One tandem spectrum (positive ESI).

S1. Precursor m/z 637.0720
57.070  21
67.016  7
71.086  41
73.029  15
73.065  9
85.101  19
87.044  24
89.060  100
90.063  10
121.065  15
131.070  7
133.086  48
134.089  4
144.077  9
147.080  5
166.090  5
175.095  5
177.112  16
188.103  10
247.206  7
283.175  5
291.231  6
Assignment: By mass alone: 144.077 C5H10N3O2+, 133.086 C6H13O3+, 131.070 C6H11O3+, 121.065 C8H9O+, 89.060 C4H9O2+, 87.044 C4H7O2+, 85.101 C6H13+, 73.065 C4H9O+, 73.029 C3H5O2+, 71.086 C5H11+, 57.070 C4H9+. RT 6.5 min.

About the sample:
Mass spectrometer: Q Exactive
Study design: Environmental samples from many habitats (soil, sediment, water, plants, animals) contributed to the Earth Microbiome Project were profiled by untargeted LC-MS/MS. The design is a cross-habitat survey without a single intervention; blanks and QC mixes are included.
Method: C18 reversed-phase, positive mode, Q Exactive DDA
Run type: blank
Title: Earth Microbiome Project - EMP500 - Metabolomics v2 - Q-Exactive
